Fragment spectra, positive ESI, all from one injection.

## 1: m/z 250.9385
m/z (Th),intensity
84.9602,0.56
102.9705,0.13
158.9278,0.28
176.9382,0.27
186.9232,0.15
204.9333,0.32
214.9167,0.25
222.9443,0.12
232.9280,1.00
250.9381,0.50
Reads as inorganic or metal-containing ion. (p = 0.80). tR 1.0 min.

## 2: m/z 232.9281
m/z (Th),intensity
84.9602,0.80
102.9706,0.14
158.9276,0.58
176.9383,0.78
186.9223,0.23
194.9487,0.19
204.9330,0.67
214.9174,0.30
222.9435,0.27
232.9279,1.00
Reads as inorganic or metal-containing ion. (p = 0.80). tR 1.0 min.

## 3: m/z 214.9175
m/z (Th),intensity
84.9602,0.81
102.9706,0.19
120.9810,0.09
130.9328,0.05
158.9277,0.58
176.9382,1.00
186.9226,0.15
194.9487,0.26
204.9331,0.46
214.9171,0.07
Reads as inorganic or metal-containing ion. (p = 0.80). tR 1.1 min.

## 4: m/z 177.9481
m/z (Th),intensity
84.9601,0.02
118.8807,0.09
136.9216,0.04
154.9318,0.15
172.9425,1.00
Reads as inorganic or metal-containing ion. (p = 0.80). tR 1.0 min.

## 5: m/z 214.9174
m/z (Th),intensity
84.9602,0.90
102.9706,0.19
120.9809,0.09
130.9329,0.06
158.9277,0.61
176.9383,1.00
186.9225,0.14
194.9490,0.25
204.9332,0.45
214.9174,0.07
Reads as inorganic or metal-containing ion. (p = 0.80). tR 1.0 min.

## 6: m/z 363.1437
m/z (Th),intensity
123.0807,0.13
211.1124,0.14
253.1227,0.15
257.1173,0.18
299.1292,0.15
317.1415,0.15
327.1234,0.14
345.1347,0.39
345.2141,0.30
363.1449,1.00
Neutral losses: H2O to 345.1347, 2 H2O to 327.1234, CH2O2 + H2O to 299.1292. Fragments: 345.1347 C19H21O6+, 299.1292 C18H19O4+, 257.1173 C16H17O3+. Ion C19H23O7+, likely [M+H]+ of C19H22O7; structure open. (p = 0.86). tR 4.5 min.
Chance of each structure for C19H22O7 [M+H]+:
Nagilactone C, CC(C)c1oc(=O)cc2c1C(O)C1OC(=O)C3(C)C(O)C4OC4C2(C)C13: 0.17
other: 0.83

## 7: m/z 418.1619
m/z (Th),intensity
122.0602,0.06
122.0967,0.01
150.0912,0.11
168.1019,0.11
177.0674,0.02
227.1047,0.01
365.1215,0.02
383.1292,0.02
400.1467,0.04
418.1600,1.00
Low-mass fragments fit 122.0967 C8H12N+, 122.0602 C7H8NO+. tR 4.2 min.

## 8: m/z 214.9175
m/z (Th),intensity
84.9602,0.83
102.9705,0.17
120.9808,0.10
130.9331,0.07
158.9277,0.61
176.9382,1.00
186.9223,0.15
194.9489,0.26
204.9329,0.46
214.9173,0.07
Reads as inorganic or metal-containing ion. (p = 0.80). tR 1.2 min.

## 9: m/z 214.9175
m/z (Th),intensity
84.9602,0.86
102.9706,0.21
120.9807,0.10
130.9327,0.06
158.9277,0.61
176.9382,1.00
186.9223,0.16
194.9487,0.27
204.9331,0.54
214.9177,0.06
Reads as inorganic or metal-containing ion. (p = 0.80). tR 1.3 min.

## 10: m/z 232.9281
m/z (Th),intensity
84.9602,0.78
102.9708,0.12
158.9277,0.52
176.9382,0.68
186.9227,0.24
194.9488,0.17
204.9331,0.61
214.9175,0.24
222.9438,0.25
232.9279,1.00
Reads as inorganic or metal-containing ion. (p = 0.80). tR 1.1 min.

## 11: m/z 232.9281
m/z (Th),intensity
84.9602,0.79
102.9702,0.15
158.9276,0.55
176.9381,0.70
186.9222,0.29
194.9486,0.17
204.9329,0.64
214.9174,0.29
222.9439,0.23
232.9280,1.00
Reads as inorganic or metal-containing ion. (p = 0.80). tR 1.2 min.

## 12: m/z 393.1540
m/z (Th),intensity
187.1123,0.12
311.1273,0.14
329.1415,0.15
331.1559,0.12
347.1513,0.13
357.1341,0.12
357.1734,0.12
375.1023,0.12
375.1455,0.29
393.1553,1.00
Neutral losses: H2O to 375.1455, 2 H2O to 357.1341. Assigned ions: 375.1455 C20H23O7+, 357.1341 C20H21O6+, 347.1513 C19H23O6+, 331.1559 C19H23O5+, 311.1273 C19H19O4+, 187.1123 C13H15O+. Ion C20H25O8+, likely [M+H]+ of C20H24O8; structure open. (p = 0.84). tR 4.3 min.
Chance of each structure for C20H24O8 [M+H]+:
CC1=CC(=O)C(O)C2(C)C1CC1OC(=O)CC3C4(CO4)C(O)C4(O)COC13C42: 0.08
bipinnatolide, C=C1CC(=O)C=C(C)CC2OC(=O)C3(OC23)C2CC(C3(C)CO3)C(O)C1(O)O2: 0.05
CC1=CC(=O)C(O)C2(C)C1C(O)C1OC(=O)CC3C(C)C4(O)C(=O)OCC31C42: 0.03
other: 0.84

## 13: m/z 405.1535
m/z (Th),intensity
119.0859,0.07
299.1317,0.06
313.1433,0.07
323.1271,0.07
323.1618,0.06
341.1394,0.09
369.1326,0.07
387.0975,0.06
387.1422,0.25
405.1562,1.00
Neutral losses: CH2O2 + H2O to 341.1394. Main product ions: 369.1326 C21H21O6+, 341.1394 C20H21O5+. Best ion formula, uncertain: C21H25O8+. (p = 0.85). tR 4.4 min.

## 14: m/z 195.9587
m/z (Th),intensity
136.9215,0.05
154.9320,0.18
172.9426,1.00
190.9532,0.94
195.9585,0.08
Reads as inorganic or metal-containing ion. (p = 0.80). tR 1.0 min.

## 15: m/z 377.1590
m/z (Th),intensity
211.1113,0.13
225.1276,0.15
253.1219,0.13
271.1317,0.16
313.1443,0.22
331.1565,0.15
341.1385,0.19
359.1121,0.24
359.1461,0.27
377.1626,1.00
Neutral losses: 2 H2O to 341.1385, CH2O2 + H2O to 313.1443. Fragment formulas: 341.1385 C20H21O5+, 313.1443 C19H21O4+, 225.1276 C16H17O+, 211.1113 C15H15O+. Ion C20H25O7+, likely [M+H]+ of C20H24O7; structure open. (p = 0.73). tR 4.3 min.

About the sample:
Source given for the study: environmental samples
Mass spectrometer: Q Exactive
Study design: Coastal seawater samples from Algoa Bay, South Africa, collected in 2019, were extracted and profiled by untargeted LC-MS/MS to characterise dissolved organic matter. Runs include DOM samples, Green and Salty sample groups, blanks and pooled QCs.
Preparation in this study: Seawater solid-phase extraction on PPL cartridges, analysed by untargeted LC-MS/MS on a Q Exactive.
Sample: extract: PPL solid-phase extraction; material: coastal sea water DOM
Dataset: Coastla Survey from Algoa Bay South Africa
Repository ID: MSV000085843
